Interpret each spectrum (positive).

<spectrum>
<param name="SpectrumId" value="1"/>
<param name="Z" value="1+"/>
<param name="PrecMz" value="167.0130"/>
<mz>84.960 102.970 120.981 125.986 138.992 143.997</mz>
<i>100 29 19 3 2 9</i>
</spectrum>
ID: Reads as inorganic or metal-containing ion. Estimated probability 0.80. Observed at 0.5 min.

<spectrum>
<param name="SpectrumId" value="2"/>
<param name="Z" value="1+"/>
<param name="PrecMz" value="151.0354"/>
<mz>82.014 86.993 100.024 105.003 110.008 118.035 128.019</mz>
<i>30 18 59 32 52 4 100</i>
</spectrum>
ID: Likely magnesium adduct ion: MgC5H7N2O2+. Estimated probability 0.79. Observed at 0.6 min.

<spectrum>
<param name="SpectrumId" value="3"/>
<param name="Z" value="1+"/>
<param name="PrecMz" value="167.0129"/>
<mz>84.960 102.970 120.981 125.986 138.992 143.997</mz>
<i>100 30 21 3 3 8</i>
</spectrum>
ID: Reads as inorganic or metal-containing ion. Estimated probability 0.80. Observed at 0.6 min.

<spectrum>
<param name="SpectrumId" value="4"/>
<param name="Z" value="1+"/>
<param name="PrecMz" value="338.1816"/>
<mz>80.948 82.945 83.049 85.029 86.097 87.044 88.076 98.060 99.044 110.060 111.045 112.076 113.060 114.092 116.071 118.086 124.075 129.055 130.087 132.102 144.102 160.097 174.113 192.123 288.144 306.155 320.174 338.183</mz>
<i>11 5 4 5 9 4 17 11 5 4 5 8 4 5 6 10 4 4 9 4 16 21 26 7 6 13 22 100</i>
<assignment>"" "" "C5H7O+" "C4H5O2+" "C5H12N+" "C4H7O2+" "C4H10NO+" "C5H8NO+" "C5H7O2+" "C6H8NO+" "C6H7O2+" "C6H10NO+" "C6H9O2+" "C6H12NO+" "C5H10NO2+" "C5H12NO2+" "C7H10NO+" "C6H9O3+" "C6H12NO2+" "C6H14NO2+" "C7H14NO2+" "C7H14NO3+" "C8H16NO3+" "C8H18NO4+" "C13H22NO6+" "C13H24NO7+" "" "C14H28NO8+ precursor"</assignment>
</spectrum>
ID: C14H28NO8+; most likely C14H27NO8 as [M+H]+. No structure assigned. Estimated probability 0.86. Observed at 0.7 min.

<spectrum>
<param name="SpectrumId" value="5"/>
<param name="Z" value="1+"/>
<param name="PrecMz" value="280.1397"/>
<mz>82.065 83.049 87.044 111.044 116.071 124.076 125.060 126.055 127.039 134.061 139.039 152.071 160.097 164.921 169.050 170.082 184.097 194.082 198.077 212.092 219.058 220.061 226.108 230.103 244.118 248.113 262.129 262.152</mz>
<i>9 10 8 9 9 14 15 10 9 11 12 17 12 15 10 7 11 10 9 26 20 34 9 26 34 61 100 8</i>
<assignment>"C5H8N+" "C5H7O+" "C4H7O2+" "C6H7O2+" "C5H10NO2+" "C7H10NO+" "C7H9O2+" "C6H8NO2+" "C6H7O3+" "C8H8NO+" "C7H7O3+" "C8H10NO2+" "C7H14NO3+" "" "C8H9O4+" "C8H12NO3+" "C9H14NO3+" "C10H12NO3+" "C9H12NO4+" "C10H14NO4+" "" "" "C11H16NO4+" "C10H16NO5+" "C11H18NO5+" "C10H18NO6+" "C11H20NO6+" ""</assignment>
</spectrum>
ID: C11H22NO7+; most likely C11H21NO7 as [M+H]+. No structure assigned. Estimated probability 0.85. Observed at 0.7 min.

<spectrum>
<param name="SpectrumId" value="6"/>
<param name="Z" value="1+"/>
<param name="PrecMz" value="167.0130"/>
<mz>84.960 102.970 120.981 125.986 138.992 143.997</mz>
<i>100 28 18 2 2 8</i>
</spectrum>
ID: Reads as inorganic or metal-containing ion. Estimated probability 0.80. Observed at 0.7 min.

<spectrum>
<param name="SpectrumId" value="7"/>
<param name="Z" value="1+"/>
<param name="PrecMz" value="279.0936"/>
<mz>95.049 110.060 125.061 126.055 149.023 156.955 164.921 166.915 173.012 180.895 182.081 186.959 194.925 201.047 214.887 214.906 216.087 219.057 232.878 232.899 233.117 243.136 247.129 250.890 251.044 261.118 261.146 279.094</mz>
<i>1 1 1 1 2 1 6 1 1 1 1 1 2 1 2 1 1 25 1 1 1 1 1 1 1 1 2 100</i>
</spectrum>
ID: Best ion formula, uncertain: C18H16OP+. A better scan would help confirm this. Observed at 0.7 min.

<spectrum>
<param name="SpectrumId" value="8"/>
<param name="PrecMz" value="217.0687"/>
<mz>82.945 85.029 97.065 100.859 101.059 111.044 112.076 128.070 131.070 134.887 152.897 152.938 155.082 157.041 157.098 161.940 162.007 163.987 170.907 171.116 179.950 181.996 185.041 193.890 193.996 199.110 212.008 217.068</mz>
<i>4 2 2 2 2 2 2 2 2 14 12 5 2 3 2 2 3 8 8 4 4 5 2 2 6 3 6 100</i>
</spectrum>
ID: Best ion formula, uncertain: C7H14NaO6+. A better scan would help confirm this. Observed at 0.8 min.

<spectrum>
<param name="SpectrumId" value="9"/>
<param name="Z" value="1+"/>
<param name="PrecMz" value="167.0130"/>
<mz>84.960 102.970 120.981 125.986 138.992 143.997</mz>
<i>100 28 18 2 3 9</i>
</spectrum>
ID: Reads as inorganic or metal-containing ion. Estimated probability 0.80. Observed at 0.8 min.

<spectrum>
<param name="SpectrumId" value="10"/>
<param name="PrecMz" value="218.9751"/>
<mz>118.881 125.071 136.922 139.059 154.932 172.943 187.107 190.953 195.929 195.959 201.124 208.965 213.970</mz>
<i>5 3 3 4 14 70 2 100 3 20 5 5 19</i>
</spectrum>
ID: Reads as inorganic or metal-containing ion. Estimated probability 0.80. Observed at 0.8 min.

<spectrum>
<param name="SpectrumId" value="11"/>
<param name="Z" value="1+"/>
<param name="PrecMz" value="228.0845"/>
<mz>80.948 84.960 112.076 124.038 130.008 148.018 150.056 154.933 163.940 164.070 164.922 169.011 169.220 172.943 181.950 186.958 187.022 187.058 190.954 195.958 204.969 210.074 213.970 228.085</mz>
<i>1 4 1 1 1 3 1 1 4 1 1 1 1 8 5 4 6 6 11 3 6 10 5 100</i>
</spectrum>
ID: Best ion formula, uncertain: C8H15NNaO5+. A better scan would help confirm this. Observed at 0.8 min.

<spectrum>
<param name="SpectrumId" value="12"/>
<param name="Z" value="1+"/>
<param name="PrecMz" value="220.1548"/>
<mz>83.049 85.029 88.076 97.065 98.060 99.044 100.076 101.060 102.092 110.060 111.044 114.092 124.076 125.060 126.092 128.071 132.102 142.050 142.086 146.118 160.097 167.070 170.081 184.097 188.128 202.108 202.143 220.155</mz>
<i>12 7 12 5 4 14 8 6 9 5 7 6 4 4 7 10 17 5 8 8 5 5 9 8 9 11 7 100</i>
<assignment>"C5H7O+" "C4H5O2+" "C4H10NO+" "C6H9O+" "C5H8NO+" "C5H7O2+" "C5H10NO+" "C5H9O2+" "C5H12NO+" "C6H8NO+" "C6H7O2+" "C6H12NO+" "C7H10NO+" "C7H9O2+" "C7H12NO+" "" "C6H14NO2+" "" "C7H12NO2+" "C7H16NO2+" "C7H14NO3+" "" "" "" "C9H18NO3+" "" "C10H20NO3+" "C10H22NO4+ precursor"</assignment>
</spectrum>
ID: C10H22NO4+; most likely C10H21NO4 as [M+H]+. No structure assigned. Estimated probability 0.78. Observed at 0.9 min.

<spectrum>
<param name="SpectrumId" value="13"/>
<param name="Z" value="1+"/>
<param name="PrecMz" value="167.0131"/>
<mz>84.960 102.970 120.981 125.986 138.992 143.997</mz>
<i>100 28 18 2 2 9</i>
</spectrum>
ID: Reads as inorganic or metal-containing ion. Estimated probability 0.80. Observed at 0.9 min.

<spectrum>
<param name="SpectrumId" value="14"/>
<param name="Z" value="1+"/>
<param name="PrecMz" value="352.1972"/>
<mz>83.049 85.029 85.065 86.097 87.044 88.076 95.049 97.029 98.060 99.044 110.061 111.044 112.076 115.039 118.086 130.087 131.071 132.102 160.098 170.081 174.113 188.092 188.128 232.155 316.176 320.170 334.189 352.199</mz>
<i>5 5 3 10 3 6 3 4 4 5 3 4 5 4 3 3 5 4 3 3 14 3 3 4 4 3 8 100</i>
<assignment>"C5H7O+" "C4H5O2+" "C5H9O+" "C5H12N+" "C4H7O2+" "C4H10NO+" "C6H7O+" "C5H5O2+" "C5H8NO+" "C5H7O2+" "C6H8NO+" "C6H7O2+" "C6H10NO+" "C5H7O3+" "C5H12NO2+" "C6H12NO2+" "C6H11O3+" "C6H14NO2+" "C7H14NO3+" "C8H12NO3+" "C8H16NO3+" "C8H14NO4+" "C9H18NO3+" "C11H22NO4+" "C15H26NO6+" "C14H26NO7+" "" "C15H30NO8+ precursor"</assignment>
</spectrum>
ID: C15H30NO8+; most likely C15H29NO8 as [M+H]+. No structure assigned. A better scan would help confirm this. Estimated probability 0.89. Observed at 0.9 min.

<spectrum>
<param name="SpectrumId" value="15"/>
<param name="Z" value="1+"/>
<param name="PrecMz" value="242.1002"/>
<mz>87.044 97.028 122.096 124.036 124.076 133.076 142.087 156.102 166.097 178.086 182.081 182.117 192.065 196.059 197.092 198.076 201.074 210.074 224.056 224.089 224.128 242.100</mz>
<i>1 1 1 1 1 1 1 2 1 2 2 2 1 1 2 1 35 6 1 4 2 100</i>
<assignment>"" "" "" "" "" "" "" "C8H14NO2+" "" "" "C9H12NO3+" "" "" "" "" "" "C7H14NaO5+" "C8H13NNaO4+" "" "C9H15NNaO4+" "" "C9H17NNaO5+ precursor"</assignment>
</spectrum>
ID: C9H17NNaO5+; most likely C9H17NO5 as [M+Na]+. No structure assigned. A better scan would help confirm this. Estimated probability 0.85. Observed at 1.0 min.

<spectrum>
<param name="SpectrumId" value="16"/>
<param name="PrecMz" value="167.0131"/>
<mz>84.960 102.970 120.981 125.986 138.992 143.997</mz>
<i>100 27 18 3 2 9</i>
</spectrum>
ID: Reads as inorganic or metal-containing ion. Estimated probability 0.80. Observed at 1.0 min.

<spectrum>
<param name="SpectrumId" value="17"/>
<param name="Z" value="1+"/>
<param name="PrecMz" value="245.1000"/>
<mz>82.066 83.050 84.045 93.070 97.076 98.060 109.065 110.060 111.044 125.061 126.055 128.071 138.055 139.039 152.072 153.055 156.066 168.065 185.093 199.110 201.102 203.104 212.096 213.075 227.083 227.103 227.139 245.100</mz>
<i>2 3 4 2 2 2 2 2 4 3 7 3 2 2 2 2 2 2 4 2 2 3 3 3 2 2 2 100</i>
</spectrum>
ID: Best ion formula, uncertain: C9H18NaO6+. A better scan would help confirm this. Observed at 1.1 min.

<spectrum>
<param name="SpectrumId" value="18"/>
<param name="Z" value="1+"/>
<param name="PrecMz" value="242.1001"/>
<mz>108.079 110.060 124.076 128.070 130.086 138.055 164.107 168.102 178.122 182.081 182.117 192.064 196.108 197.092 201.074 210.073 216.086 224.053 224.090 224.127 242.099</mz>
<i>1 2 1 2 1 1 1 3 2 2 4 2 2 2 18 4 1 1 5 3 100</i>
<assignment>"C5H11NNa+" "C6H8NO+" "C7H10NO+" "C6H10NO2+" "C6H12NO2+" "C7H8NO2+" "" "C9H14NO2+" "" "C9H12NO3+" "" "" "" "" "C7H14NaO5+" "C8H13NNaO4+" "" "" "C9H15NNaO4+" "" "C9H17NNaO5+ precursor"</assignment>
</spectrum>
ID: Best ion formula, uncertain: C9H17NNaO5+. Estimated probability 0.76. Observed at 1.1 min.

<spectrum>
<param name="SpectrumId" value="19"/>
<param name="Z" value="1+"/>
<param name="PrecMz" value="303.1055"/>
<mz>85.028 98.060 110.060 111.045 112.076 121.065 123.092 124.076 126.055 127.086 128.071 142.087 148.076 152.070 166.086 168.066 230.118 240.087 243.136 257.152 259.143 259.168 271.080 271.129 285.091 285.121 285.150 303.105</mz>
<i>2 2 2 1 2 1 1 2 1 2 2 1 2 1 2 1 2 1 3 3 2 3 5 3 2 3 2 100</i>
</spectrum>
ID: Losses from the precursor: CH4O to 271.080. Fragments with one fitting formula: 168.066 C8H10NO3+, 128.071 C6H10NO2+, 127.086 C6H11N2O+, 126.055 C6H8NO2+, 124.076 C7H10NO+, 123.092 C7H11N2+, 121.065 C8H9O+, 112.076 C6H10NO+, 110.060 C6H8NO+, 98.060 C5H8NO+, 85.028 C4H5O2+. Observed at 1.2 min.

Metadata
Source given for the study: environmental samples
Acquired on: Q Exactive
This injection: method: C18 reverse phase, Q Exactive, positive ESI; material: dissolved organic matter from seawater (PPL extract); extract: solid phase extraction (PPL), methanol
Project: Lab ETNP 2017 and 2018
MassIVE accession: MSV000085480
